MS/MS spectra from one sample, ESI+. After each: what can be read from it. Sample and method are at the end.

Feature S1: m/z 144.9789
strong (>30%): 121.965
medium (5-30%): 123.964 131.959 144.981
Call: Likely inorganic or metal-containing ion. Estimated probability 0.80. tR 10.5 min.

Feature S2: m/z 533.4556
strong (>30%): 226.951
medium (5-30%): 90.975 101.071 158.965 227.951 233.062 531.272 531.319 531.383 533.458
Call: The ion is C32H62NaO4+. This ion alone may not settle the call. Much of the strong signal is not assigned to this ion. tR 10.0 min.

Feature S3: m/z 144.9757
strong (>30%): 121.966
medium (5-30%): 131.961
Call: Likely inorganic or metal-containing ion. Estimated probability 0.80. tR 10.3 min.

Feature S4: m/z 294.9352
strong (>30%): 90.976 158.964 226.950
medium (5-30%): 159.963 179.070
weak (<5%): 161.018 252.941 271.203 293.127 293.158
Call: Likely inorganic or metal-containing ion. Estimated probability 0.80. tR 10.0 min.

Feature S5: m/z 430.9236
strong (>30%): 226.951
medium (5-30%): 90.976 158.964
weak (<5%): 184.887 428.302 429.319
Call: Likely inorganic or metal-containing ion. Estimated probability 0.80. tR 10.2 min.

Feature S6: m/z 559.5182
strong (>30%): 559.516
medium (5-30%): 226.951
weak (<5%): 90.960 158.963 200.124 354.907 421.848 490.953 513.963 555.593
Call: Likely inorganic or metal-containing ion. Estimated probability 0.65. tR 10.3 min.

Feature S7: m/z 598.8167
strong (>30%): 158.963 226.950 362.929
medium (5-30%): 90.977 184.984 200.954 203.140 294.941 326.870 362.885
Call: Likely inorganic or metal-containing ion. Estimated probability 0.65. tR 10.0 min.

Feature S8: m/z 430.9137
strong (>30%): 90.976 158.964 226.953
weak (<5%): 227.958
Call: Likely inorganic or metal-containing ion. Estimated probability 0.80. tR 10.1 min.

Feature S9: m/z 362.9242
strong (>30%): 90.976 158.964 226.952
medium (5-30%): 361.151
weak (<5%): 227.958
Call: Likely inorganic or metal-containing ion. Estimated probability 0.80. tR 10.2 min.

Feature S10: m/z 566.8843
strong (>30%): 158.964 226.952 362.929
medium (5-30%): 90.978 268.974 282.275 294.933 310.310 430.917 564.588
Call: Likely inorganic or metal-containing ion. Estimated probability 0.80. tR 10.2 min.

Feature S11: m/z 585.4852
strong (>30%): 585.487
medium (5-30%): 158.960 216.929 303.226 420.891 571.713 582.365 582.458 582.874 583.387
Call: Tentative composition C36H66NaO4+. This scan alone may not settle the call. tR 10.0 min.

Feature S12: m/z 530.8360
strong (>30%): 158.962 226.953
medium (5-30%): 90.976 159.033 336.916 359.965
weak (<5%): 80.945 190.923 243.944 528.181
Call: Likely inorganic or metal-containing ion. Estimated probability 0.65. tR 10.1 min.

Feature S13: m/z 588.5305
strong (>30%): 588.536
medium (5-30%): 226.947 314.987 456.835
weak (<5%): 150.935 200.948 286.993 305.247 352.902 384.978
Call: Likely inorganic or metal-containing ion. Estimated probability 0.65. tR 10.5 min.

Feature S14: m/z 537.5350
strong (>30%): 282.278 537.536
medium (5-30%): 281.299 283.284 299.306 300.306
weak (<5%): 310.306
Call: [M+H]+ of C34H68N2O2; a weak lead is N-[2-(hexadecanoylamino)ethyl]hexadecanamide, CCCCCCCCCCCCCCCC(=O)NCCNC(=O)CCCCCCCCCCCCCCC or something close to it. Likely class: Fatty Acyls. This scan alone may not settle the call. Estimated probability 0.59. tR 10.4 min.
Possible structures for C34H68N2O2 [M+H]+ (probability): N-[2-(hexadecanoylamino)ethyl]hexadecanamide, CCCCCCCCCCCCCCCC(=O)NCCNC(=O)CCCCCCCCCCCCCCC (59%); something else (41%)
Peak assignments: m/z 282.278 C18H36NO+; m/z 299.306 C18H39N2O+; m/z 537.536 precursor

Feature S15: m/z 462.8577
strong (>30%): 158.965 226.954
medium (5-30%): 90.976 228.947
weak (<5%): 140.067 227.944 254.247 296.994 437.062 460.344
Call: Likely inorganic or metal-containing ion. Estimated probability 0.80. tR 10.1 min.

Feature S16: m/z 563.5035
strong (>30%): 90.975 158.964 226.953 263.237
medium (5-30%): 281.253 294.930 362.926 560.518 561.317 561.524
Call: Tentative composition C36H67O4+. Much of the strong signal is not assigned to this ion. tR 10.1 min.

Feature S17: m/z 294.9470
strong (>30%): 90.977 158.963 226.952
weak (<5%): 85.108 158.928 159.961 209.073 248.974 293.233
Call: Likely inorganic or metal-containing ion. Estimated probability 0.80. tR 10.4 min.

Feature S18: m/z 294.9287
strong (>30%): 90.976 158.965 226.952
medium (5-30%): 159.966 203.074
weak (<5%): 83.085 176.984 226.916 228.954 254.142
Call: Likely inorganic or metal-containing ion. Estimated probability 0.80. tR 10.3 min.

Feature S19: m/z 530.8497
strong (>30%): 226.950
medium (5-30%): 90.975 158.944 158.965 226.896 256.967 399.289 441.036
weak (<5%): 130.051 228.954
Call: Likely inorganic or metal-containing ion. This scan alone may not settle the call. Estimated probability 0.78. tR 10.1 min.

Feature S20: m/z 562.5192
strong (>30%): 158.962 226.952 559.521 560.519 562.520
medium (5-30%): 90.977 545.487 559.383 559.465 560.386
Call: The ion is C36H68NO3+. This scan alone may not settle the call. Much of the strong signal is not assigned to this ion. tR 10.0 min.

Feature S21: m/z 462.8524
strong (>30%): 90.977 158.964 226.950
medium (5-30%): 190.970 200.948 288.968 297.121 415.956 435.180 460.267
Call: Likely inorganic or metal-containing ion. Estimated probability 0.80. tR 10.3 min.

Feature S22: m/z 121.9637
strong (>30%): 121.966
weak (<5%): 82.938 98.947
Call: Likely inorganic or metal-containing ion. Estimated probability 0.80. tR 10.2 min.

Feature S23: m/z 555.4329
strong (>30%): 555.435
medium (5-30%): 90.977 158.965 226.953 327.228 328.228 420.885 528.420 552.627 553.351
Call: Losses from the precursor: HCN to 528.420. tR 10.0 min.

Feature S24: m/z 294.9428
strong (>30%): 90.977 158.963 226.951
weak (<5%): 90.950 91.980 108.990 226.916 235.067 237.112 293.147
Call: Reads as salt cluster ion (C4O4F6Na3+). Estimated probability 0.97. tR 10.4 min.

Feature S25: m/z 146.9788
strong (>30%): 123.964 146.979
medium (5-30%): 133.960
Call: Likely inorganic or metal-containing ion. Estimated probability 0.80. tR 10.0 min.

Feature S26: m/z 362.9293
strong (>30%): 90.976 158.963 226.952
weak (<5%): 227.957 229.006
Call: Likely inorganic or metal-containing ion. Estimated probability 0.80. tR 10.2 min.

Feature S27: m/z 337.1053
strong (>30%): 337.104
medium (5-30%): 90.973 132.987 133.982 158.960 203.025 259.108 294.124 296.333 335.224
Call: Tentative composition C18H18NaO5+. This scan alone may not settle the call. tR 10.4 min.

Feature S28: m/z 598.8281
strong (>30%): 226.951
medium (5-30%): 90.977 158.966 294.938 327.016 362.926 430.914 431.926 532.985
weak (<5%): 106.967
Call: Likely inorganic or metal-containing ion. Estimated probability 0.65. tR 10.5 min.

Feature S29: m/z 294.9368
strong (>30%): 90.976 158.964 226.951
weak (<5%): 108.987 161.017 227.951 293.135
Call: Likely inorganic or metal-containing ion. Estimated probability 0.80. tR 10.4 min.

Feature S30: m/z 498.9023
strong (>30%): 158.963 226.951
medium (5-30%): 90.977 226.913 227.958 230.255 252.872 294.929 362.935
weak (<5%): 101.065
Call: Likely inorganic or metal-containing ion. Estimated probability 0.65. tR 10.1 min.

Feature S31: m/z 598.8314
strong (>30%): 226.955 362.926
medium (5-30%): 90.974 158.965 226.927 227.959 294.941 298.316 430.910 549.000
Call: Likely inorganic or metal-containing ion. Estimated probability 0.65. tR 10.1 min.

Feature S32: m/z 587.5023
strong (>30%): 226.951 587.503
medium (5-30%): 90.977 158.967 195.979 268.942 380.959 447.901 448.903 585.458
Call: Likely inorganic or metal-containing ion. Estimated probability 0.65. tR 10.5 min.

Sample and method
Organism or sample type: Homo sapiens
Acquired on: impact
Preparation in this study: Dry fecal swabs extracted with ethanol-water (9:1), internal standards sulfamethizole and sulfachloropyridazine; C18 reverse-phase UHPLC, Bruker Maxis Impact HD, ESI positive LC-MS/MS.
Clinical group: healthy
Material: feces
Extract: ethanol-water (9:1)
Method: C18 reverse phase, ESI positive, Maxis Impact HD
Time: day 0
Data set: Malawi Legume Study
Keywords: Stool, metabolomics
Accession: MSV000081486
